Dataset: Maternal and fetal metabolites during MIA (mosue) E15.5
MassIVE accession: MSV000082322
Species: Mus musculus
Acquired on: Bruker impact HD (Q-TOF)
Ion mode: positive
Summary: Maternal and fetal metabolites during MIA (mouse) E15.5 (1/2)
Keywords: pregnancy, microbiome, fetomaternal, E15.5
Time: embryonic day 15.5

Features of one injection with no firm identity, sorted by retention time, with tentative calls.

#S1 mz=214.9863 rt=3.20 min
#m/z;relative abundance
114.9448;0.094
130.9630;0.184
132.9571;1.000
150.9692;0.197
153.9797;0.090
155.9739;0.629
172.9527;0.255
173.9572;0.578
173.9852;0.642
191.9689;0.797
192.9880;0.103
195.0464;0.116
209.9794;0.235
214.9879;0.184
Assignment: Likely inorganic or metal-containing ion. (p = 0.80)

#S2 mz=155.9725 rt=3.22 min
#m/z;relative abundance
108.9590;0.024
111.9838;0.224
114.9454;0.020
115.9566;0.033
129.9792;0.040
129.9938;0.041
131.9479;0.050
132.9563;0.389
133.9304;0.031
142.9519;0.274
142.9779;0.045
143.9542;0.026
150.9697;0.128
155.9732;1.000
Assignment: Likely inorganic or metal-containing ion. (p = 0.80)

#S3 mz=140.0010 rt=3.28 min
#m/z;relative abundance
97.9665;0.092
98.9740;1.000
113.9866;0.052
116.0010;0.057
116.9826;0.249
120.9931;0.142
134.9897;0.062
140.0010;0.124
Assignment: Likely inorganic or metal-containing ion. (p = 0.80)

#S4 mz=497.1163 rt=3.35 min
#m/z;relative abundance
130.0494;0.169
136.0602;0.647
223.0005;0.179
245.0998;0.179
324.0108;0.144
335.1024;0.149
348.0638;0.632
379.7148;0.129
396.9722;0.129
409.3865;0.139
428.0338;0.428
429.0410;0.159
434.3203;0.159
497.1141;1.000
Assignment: Ion C18H22N6O9P+, likely [M+H]+ of C18H21N6O9P; structure open.

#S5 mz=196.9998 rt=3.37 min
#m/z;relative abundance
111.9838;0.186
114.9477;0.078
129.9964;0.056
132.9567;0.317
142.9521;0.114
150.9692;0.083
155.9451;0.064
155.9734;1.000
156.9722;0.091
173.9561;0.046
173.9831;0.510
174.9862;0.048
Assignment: Likely inorganic or metal-containing ion. (p = 0.80)

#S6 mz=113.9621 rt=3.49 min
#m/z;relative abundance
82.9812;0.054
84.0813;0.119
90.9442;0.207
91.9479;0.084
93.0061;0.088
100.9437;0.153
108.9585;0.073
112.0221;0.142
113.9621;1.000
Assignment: Likely inorganic or metal-containing ion. (p = 0.65)

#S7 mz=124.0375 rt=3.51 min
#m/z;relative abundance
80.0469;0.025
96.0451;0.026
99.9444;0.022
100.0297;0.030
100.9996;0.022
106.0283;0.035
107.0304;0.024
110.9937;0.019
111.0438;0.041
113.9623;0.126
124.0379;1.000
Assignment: Mass differences fit CO2 to 80.0469.

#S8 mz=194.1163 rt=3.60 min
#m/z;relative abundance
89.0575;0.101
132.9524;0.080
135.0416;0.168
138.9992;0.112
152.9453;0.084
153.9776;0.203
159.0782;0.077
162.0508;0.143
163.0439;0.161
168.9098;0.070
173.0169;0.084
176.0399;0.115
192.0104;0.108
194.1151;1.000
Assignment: Best ion formula, uncertain: C11H16NO2+. This scan alone may not settle the call. Some main peaks are unassigned, so the spectrum may be mixed.

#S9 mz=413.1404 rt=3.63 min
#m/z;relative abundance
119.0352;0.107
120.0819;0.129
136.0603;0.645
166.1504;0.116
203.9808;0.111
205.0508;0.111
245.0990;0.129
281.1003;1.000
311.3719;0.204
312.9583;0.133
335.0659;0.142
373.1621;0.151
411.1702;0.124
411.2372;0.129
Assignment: [M+H]+ of C15H20N6O8; probably N6-Threonylcarbamoyladenosine, CC(O)C(NC(=O)Nc1ncnc2c1ncn2C1OC(CO)C(O)C1O)C(=O)O or a near isomer. Class: Purine nucleosides. (p = 0.74).
Fragment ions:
- m/z 119.0352 C5H3N4+
Candidates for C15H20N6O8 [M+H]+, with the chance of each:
- N6-Threonylcarbamoyladenosine, CC(O)C(NC(=O)Nc1ncnc2c1ncn2C1OC(CO)C(O)C1O)C(=O)O (45%)
- CC(O)C(N)C(=O)OC(=O)Nc1ncnc2c1ncn2C1OC(CO)C(O)C1O (7%)
- CC(O)C(NC(=O)Nc1ncnc2c1ncn2C1(O)COC(CO)C1O)C(=O)O (6%)
- CC(O)C(NC(=O)Nc1ncnc2c1ncn2C1(CO)OCC(O)C1O)C(=O)O (6%)
- none of these (36%)

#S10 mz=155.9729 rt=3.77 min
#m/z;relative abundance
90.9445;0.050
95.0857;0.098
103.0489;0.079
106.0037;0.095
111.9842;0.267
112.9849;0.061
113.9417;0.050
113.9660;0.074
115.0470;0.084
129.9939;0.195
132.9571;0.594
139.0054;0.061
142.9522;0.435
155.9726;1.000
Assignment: Likely inorganic or metal-containing ion. (p = 0.80)

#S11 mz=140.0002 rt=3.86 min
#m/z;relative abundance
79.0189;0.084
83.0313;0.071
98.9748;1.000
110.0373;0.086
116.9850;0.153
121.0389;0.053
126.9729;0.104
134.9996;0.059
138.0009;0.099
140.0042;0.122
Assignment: Likely inorganic or metal-containing ion. (p = 0.80)

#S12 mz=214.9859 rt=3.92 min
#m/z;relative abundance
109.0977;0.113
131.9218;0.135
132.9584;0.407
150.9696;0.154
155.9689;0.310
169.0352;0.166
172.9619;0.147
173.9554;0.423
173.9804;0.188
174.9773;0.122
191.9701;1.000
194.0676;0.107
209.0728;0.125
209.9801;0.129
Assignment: Likely inorganic or metal-containing ion. (p = 0.65)

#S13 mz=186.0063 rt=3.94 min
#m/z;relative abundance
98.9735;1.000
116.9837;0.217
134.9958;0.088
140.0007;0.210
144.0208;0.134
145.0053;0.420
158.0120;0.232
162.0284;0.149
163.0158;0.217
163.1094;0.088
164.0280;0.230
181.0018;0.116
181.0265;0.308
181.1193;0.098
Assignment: Mass differences fit CO to 158.0120, CH2O2 to 140.0007.

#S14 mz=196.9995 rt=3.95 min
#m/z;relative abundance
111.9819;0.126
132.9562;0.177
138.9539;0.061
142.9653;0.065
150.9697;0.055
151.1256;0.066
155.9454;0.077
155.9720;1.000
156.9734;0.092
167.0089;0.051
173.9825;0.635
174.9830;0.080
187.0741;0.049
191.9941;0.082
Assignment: Likely inorganic or metal-containing ion. (p = 0.80)

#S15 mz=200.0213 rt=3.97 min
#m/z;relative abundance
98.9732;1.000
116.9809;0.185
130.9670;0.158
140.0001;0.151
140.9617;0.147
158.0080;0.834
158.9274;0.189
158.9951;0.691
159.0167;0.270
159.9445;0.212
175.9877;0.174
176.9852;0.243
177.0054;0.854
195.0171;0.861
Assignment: Likely calcium adduct ion: CaC6H10NO4+. This scan alone may not settle the call. (p = 0.93)

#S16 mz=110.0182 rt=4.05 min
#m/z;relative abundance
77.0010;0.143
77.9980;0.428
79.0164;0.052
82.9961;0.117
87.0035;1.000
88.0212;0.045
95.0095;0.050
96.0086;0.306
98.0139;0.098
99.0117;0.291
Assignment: Likely magnesium adduct ion: MgC2H7O2Na+. (p = 0.81)

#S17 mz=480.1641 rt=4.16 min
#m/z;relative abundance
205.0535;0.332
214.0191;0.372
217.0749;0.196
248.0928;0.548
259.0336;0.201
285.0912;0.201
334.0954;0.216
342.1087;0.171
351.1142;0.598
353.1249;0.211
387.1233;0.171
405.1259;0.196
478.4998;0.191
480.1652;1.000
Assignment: Best ion formula, uncertain: C18H30N3O10S+. (p = 0.56).
Fragment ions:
- m/z 480.1652 C18H30N3O10S+ precursor
- m/z 387.1233 C15H21N3O9+•
- m/z 353.1249 C14H25O8S+
- m/z 351.1142 C13H21NO10+•
- m/z 342.1087 C14H20N3O5S+
- m/z 334.0954 C13H20NO7S+
- m/z 259.0336 C12H7N2O5+
- m/z 248.0928 C10H18NO4S+
- m/z 217.0749 C15H9N2+
- m/z 214.0191 C4H8NO9+
- m/z 205.0535 C11H11NOS+•

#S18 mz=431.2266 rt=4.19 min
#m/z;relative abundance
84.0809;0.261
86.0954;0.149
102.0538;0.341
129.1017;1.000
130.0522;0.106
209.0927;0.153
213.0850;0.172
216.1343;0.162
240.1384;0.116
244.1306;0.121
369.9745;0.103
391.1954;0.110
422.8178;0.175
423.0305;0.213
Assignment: No confident match or formula.

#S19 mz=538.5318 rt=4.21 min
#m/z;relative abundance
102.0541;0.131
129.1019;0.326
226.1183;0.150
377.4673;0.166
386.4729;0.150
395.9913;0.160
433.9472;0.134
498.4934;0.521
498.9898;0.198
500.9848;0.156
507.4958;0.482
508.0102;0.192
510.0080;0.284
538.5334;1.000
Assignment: Unassigned.

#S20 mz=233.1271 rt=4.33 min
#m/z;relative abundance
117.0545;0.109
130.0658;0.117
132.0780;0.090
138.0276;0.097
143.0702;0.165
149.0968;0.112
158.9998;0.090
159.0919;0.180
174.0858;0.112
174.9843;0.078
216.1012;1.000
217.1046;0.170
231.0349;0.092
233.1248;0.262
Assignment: Tentatively Tryptophan ethyl ester, CCOC(=O)C(N)Cc1c[nH]c2ccccc12 or a related isomer (C13H16N2O2, [M+H]+). (p = 0.58).
Fragment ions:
- m/z 233.1248 C13H17N2O2+ precursor
- m/z 216.1012 C13H14NO2+
Candidates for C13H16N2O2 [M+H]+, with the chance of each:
- Tryptophan ethyl ester, CCOC(=O)C(N)Cc1c[nH]c2ccccc12 (23%)
- none of these (77%)

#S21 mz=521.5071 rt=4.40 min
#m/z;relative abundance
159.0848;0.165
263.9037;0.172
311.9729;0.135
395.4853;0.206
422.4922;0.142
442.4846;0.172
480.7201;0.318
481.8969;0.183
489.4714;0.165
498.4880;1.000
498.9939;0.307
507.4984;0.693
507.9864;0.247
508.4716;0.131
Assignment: Not annotated.

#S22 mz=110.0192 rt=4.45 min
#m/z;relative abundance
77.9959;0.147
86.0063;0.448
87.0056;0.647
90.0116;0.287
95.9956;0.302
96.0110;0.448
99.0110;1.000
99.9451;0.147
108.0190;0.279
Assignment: Likely magnesium adduct ion: MgC2H7O2Na+. This scan alone may not settle the call. (p = 0.80)

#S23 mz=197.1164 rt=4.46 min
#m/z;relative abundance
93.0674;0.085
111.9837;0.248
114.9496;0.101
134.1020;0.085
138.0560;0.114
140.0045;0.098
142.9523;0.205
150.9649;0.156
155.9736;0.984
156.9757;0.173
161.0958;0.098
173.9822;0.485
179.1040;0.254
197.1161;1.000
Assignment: Best ion formula, uncertain: C11H17O3+. Some main peaks are unassigned, so the spectrum may be mixed.

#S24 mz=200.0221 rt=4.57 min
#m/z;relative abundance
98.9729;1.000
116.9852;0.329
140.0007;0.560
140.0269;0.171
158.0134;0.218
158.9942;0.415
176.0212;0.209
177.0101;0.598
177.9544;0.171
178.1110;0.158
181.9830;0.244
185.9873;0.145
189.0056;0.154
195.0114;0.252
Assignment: Likely calcium adduct ion: CaC6H10NO4+. (p = 0.96)

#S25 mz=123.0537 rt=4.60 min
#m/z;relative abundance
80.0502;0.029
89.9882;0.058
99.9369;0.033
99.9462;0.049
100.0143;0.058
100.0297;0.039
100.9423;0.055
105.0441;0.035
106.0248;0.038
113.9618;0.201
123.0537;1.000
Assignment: Likely inorganic or metal-containing ion. This scan alone may not settle the call. (p = 0.70)

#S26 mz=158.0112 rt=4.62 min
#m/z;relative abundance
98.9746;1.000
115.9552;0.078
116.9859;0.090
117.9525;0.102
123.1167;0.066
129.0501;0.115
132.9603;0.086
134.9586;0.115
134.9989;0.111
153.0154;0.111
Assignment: Likely calcium adduct ion: CaC4H8NO3+. (p = 0.83)

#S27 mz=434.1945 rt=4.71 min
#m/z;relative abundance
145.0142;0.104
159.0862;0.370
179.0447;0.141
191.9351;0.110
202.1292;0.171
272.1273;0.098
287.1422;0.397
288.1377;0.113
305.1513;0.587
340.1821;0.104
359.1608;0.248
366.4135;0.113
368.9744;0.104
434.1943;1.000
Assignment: Ion C18H32N3O7S+, likely [M+H]+ of C18H31N3O7S; structure open. Class: Carboxylic acids and derivatives. This scan alone may not settle the call. (p = 0.90).
Fragment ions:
- m/z 434.1943 C18H32N3O7S+ precursor
- m/z 359.1608 C16H27N2O5S+
- m/z 305.1513 C13H25N2O4S+
- m/z 287.1422 C13H23N2O3S+
- m/z 191.9351 C4O7S+•
- m/z 179.0447 C8H7N2O3+
Candidates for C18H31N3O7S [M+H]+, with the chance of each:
- CCCCCC(=O)CCSCC(NC(=O)CCC(N)C(=O)O)C(=O)NCC(=O)O (in silico) (15%)
- none of these (85%)

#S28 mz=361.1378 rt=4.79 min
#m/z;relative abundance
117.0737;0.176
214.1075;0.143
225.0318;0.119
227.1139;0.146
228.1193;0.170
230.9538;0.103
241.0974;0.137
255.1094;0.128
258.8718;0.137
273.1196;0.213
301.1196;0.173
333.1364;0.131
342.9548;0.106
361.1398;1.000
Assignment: Best ion formula, uncertain: C18H21N2O6+. This scan alone may not settle the call.

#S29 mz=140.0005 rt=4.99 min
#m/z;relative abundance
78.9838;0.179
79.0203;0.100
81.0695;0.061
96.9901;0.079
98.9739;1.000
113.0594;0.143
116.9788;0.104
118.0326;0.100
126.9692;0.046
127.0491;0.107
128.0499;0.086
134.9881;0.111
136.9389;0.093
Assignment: No confident match or formula.
